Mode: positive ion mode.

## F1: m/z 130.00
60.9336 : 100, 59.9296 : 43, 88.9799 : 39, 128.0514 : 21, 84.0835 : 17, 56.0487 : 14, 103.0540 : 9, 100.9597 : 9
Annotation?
Reads as inorganic or metal-containing ion. Elutes at 711 s.

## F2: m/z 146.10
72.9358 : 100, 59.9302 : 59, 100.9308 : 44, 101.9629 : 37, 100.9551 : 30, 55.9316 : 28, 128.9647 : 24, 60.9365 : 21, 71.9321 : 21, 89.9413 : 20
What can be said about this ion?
Reads as inorganic or metal-containing ion. Elutes at 708 s.

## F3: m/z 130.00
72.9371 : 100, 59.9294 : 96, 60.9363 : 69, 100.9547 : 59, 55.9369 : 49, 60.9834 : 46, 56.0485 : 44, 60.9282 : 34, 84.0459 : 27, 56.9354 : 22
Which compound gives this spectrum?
Reads as inorganic or metal-containing ion. Elutes at 706 s.

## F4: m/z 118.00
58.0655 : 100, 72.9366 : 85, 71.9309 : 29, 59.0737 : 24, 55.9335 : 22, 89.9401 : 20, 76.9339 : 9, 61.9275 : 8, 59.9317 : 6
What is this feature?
Reads as inorganic or metal-containing ion. Elutes at 711 s.

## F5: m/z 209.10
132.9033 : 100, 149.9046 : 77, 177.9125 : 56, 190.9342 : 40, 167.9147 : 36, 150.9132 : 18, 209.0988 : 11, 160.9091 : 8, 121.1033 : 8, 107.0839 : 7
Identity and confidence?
Reads as inorganic or metal-containing ion. Elutes at 712 s.

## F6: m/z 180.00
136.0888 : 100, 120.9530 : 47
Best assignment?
Reads as inorganic or metal-containing ion. This scan alone may not settle the call. Elutes at 712 s.

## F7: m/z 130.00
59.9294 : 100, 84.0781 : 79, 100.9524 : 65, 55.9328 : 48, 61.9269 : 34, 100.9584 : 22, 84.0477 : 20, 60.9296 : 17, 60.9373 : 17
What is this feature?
Reads as inorganic or metal-containing ion. Elutes at 709 s.

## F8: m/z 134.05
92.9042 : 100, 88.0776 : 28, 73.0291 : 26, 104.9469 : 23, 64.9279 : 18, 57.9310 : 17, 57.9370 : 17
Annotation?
Reads as inorganic or metal-containing ion. This scan alone may not settle the call. Elutes at 710 s.

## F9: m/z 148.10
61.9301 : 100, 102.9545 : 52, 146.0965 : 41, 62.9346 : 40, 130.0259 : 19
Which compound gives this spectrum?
Reads as inorganic or metal-containing ion. This scan alone may not settle the call. Elutes at 708 s.

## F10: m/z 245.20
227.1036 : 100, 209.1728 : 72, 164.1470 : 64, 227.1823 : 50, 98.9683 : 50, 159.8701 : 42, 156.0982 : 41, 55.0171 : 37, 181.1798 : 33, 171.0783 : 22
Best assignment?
Reads as inorganic or metal-containing ion. This scan alone may not settle the call. Elutes at 707 s.

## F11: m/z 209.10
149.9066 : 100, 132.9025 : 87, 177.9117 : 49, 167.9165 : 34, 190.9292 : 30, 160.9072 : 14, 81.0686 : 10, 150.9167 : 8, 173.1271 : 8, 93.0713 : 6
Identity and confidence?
Reads as inorganic or metal-containing ion. Elutes at 709 s.

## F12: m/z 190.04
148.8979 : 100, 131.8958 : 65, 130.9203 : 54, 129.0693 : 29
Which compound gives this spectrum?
Reads as inorganic or metal-containing ion. This scan alone may not settle the call. Elutes at 710 s.

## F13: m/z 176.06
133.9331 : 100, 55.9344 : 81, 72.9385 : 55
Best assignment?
Reads as inorganic or metal-containing ion. This scan alone may not settle the call. Elutes at 707 s.

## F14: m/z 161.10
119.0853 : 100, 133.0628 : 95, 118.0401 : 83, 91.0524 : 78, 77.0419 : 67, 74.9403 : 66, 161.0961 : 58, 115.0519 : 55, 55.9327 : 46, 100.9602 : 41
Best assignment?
Reads as inorganic or metal-containing ion. This scan alone may not settle the call. Elutes at 708 s.

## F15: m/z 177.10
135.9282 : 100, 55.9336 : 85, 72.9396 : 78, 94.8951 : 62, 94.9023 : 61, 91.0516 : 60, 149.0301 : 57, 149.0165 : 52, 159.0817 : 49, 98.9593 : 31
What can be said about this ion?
Reads as inorganic or metal-containing ion. This scan alone may not settle the call. Elutes at 711 s.

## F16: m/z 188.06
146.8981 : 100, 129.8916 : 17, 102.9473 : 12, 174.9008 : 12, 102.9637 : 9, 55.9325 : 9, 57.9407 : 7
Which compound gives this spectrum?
Reads as inorganic or metal-containing ion. Elutes at 710 s.

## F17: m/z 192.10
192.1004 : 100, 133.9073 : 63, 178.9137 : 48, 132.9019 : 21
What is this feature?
Reads as inorganic or metal-containing ion. This scan alone may not settle the call. Elutes at 708 s.

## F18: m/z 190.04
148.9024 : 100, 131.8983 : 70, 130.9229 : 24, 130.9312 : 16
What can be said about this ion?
Reads as inorganic or metal-containing ion. This scan alone may not settle the call. Elutes at 708 s.

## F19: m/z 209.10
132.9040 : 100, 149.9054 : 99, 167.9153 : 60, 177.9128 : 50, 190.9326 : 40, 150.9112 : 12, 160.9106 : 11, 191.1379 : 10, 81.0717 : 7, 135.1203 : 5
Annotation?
Reads as inorganic or metal-containing ion. Elutes at 707 s.

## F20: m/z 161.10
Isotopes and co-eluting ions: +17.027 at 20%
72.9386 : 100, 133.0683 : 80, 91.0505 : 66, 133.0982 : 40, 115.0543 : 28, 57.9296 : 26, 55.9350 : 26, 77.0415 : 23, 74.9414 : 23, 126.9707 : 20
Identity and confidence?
Reads as inorganic or metal-containing ion. This scan alone may not settle the call. Elutes at 711 s.

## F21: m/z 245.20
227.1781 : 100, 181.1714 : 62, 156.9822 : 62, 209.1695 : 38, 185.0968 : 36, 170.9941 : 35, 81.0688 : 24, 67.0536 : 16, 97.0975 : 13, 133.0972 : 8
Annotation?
Reads as inorganic or metal-containing ion. This scan alone may not settle the call. The spectrum may be mixed. Elutes at 709 s.

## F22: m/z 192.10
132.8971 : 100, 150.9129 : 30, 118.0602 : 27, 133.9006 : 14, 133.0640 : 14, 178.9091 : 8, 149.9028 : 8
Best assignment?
Reads as inorganic or metal-containing ion. This scan alone may not settle the call. Elutes at 711 s.

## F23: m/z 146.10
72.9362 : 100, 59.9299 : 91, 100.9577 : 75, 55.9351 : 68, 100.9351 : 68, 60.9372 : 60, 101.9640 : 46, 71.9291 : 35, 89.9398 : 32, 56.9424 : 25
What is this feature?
Reads as inorganic or metal-containing ion. Elutes at 711 s.

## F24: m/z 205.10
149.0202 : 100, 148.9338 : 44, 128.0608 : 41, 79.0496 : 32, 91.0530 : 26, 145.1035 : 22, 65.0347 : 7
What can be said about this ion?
Reads as inorganic or metal-containing ion. This scan alone may not settle the call. Elutes at 709 s.

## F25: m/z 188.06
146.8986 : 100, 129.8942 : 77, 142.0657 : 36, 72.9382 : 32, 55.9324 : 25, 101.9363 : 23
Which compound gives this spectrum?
Reads as inorganic or metal-containing ion. Elutes at 707 s.

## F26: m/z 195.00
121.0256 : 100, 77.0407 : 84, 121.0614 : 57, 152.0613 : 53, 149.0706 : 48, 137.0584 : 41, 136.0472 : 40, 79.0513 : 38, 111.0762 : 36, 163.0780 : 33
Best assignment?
No formula scored well. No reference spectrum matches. Elutes at 712 s.

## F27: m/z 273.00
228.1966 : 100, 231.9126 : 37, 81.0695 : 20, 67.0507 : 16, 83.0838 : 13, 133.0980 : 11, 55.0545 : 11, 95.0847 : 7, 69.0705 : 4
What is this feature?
Reads as inorganic or metal-containing ion. This scan alone may not settle the call. Elutes at 710 s.

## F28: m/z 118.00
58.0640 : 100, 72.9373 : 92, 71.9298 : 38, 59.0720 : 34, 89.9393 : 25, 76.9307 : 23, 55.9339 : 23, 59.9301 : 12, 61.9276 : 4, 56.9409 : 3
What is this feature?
Reads as inorganic or metal-containing ion. Elutes at 709 s.

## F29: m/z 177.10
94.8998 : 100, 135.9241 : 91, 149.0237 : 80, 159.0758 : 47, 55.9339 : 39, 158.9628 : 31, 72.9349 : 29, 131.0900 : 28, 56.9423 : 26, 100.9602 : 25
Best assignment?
Reads as inorganic or metal-containing ion. This scan alone may not settle the call. Elutes at 708 s.

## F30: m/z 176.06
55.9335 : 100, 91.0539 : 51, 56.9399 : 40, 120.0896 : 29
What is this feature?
Reads as inorganic or metal-containing ion. This scan alone may not settle the call. Elutes at 710 s.

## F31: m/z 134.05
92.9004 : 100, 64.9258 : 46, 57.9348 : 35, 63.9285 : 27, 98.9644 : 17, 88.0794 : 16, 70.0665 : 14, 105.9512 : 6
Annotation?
Reads as inorganic or metal-containing ion. Elutes at 708 s.

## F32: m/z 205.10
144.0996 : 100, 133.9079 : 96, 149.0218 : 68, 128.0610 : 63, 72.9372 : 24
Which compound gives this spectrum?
Reads as inorganic or metal-containing ion. This scan alone may not settle the call. Elutes at 711 s.

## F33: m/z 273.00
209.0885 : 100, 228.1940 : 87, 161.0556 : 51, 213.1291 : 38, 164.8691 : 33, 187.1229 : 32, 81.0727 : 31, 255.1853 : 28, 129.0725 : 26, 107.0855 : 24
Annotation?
Reads as inorganic or metal-containing ion. This scan alone may not settle the call. Elutes at 707 s.

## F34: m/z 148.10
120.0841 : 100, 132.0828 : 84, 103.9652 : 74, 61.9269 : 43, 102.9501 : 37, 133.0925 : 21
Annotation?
Reads as inorganic or metal-containing ion. This scan alone may not settle the call. Elutes at 710 s.

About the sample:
Organism: Mus musculus
Mass spectrometer: ABI Sciex 5600 TripleTOF
Run details: genotype: Ahr heterozygous (Ahr+/-); treatment: none (chow diet); material: serum; chromatography: Reversed phase; ACQUITY UPLC BEH C18 (100 x 2.1mm,1.7um)
Title: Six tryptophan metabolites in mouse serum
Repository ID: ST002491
